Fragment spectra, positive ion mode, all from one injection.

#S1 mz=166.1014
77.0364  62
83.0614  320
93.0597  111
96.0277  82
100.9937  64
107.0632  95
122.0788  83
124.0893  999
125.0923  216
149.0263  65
Neutral losses: C2H2O to 124.0893. Retention time: 9.4 min.

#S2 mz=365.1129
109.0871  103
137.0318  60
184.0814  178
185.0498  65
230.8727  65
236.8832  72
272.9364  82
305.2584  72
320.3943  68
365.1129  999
Neutral losses: C6H12O6 to 185.0498. Retention time: 9.4 min.

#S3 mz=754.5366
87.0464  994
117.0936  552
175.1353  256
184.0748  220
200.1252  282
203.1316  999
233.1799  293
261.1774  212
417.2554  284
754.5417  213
Tentatively the lipid PC 34:4 (C42H77NO8P, [M]+). Retention time: 9.6 min.

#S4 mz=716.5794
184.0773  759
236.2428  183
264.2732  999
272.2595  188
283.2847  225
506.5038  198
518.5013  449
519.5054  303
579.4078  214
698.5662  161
Neutral losses: H2O to 698.5662. Retention time: 9.7 min.

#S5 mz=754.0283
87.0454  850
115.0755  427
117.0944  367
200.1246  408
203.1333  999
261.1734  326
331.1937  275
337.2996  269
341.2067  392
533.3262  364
Low-mass fragments fit 87.0454 C4H7O2+. Retention time: 9.7 min.

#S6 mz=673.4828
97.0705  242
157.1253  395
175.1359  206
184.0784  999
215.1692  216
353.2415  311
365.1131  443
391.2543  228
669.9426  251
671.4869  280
No confident match or formula. Retention time: 9.7 min.

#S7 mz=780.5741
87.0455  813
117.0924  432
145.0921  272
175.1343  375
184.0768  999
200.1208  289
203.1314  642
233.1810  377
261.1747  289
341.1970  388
Low-mass fragments fit 117.0924 C6H13O2+, 87.0455 C4H7O2+. Retention time: 9.7 min.

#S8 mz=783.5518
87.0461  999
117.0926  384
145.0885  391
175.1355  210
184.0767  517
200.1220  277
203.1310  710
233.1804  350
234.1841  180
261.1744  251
Low-mass fragments fit 117.0926 C6H13O2+. Retention time: 9.8 min.

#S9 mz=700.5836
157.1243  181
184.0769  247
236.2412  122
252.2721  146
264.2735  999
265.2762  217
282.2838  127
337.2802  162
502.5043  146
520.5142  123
Neutral losses: C6H12O6 to 520.5142. Retention time: 9.8 min.

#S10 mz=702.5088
99.0844  422
157.1246  708
175.1405  258
184.0770  999 <C12H10NO+>
215.1684  323
264.2727  563
337.2794  224
338.2947  221
520.5160  215
699.4840  275
Ion C38H73NO8P+, likely [M+H]+ of C38H72NO8P; structure open. Likely class: Glycerophospholipids. Retention time: 9.9 min.

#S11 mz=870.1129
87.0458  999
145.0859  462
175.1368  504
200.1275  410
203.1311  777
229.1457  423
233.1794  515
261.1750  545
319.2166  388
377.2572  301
Low-mass fragments fit 87.0458 C4H7O2+. Retention time: 10.1 min.

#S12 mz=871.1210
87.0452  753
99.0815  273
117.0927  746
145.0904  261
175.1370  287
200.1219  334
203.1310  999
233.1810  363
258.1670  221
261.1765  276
Low-mass fragments fit 117.0927 C6H13O2+, 87.0452 C4H7O2+. Retention time: 10.2 min.

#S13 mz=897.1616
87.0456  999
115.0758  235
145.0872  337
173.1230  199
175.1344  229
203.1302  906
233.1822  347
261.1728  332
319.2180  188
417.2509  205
Low-mass fragments fit 87.0456 C4H7O2+. Retention time: 10.3 min.

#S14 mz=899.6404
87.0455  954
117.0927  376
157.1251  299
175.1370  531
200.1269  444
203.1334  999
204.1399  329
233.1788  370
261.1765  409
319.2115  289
Low-mass fragments fit 117.0927 C6H13O2+, 87.0455 C4H7O2+. Retention time: 10.3 min.

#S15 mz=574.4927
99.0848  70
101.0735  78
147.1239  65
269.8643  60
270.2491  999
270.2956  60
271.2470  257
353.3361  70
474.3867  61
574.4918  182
Low-mass fragments fit 147.1239 C5H15N4O+. Retention time: 10.4 min.

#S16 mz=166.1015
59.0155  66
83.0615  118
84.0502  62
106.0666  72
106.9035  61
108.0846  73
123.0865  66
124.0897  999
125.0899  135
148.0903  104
Neutral losses: H2O to 148.0903, C2H2O to 124.0897. Retention time: 10.4 min.

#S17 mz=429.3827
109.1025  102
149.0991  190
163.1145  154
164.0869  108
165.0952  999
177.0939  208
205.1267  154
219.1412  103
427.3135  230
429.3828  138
Low-mass fragments fit 109.1025 C8H13+. Retention time: 10.4 min.

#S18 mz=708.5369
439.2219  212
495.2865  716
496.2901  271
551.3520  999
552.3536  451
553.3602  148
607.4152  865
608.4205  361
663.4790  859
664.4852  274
Neutral losses: C2H7N to 663.4790. Candidate ion formulas, none certain: C41H74NO8+ (95% of fragment height). Retention time: 10.9 min.

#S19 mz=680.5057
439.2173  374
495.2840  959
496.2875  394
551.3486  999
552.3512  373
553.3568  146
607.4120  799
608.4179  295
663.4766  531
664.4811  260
Neutral losses: NH3 to 663.4766. Candidate ion formulas, none certain: C39H70NO8+ (86% of fragment height); C46H66NO3+ (89% of fragment height). Retention time: 11.0 min.

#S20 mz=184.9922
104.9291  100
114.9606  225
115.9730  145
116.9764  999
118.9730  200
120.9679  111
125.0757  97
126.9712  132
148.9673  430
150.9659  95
Likely inorganic or metal-containing ion. Retention time: 11.6 min.

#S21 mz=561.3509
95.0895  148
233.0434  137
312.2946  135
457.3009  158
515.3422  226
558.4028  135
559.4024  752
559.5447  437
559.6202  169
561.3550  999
Neutral losses: CH2O2 to 515.3422. Retention time: 11.9 min.

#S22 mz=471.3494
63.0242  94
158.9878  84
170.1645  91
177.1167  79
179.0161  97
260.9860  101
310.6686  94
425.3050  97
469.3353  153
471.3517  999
Ion formula probably C30H47O4+. Retention time: 12.8 min.

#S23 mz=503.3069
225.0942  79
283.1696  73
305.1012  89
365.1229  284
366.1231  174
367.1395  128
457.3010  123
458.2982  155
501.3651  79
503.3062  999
Neutral losses: CH2O2 to 457.3010. Retention time: 13.0 min.

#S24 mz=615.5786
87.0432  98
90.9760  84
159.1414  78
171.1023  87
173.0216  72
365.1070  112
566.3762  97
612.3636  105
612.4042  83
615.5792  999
Composition C38H76N2NaO2+; not identified further. This ion alone may not settle the call. Retention time: 13.5 min.

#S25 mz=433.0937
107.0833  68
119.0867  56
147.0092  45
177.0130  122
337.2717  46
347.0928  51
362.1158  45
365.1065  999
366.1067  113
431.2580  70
Candidate ion formulas, none certain: C14H23N2NaO10P+ (79% of fragment height). Retention time: 13.6 min.

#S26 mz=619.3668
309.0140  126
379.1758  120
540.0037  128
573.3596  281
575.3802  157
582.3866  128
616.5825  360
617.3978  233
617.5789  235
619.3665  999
Neutral losses: CO2 to 575.3802, CH2O2 to 573.3596. Retention time: 13.8 min.

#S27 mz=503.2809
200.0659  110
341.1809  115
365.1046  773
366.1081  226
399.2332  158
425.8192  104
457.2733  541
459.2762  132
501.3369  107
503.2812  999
Neutral losses: CH2O2 to 457.2733. Retention time: 13.8 min.

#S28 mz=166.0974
83.0620  111 <C4H7N2+ (C4H5NO lost)>
84.0446  65 <C4H6NO+ (C4H6N2 lost)>
84.0628  63
96.0489  139
107.0602  71 <C6H7N2+ (C2H5NO lost)>
108.0811  87 <C7H10N+ (CH2N2O lost)>
124.0871  999 <C6H10N3+ (C2H2O lost)>
125.0906  334
136.1112  81
166.1001  88
Ion C8H12N3O+, likely [M+H]+ of C8H11N3O; structure open. This scan alone may not settle the call. Retention time: 14.0 min.

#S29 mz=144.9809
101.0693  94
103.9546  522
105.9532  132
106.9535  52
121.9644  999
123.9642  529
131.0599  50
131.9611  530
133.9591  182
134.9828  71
Likely inorganic or metal-containing ion. Retention time: 14.0 min.

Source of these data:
Sample origin: Homo sapiens
MS platform: maXis
Study design: Human breast milk was extracted with different solvents (methanol and ethanol at 50% and 80%) to compare extraction efficiency. Samples were analysed by C18 reversed-phase UHPLC-MS/MS in positive mode.
Method: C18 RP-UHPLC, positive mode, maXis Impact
Material: breast milk
Extract: 80% methanol
Title: Breast Milk metabolomics - Solvent Screen - take 2
Keywords: human samples, breast milk
Accession: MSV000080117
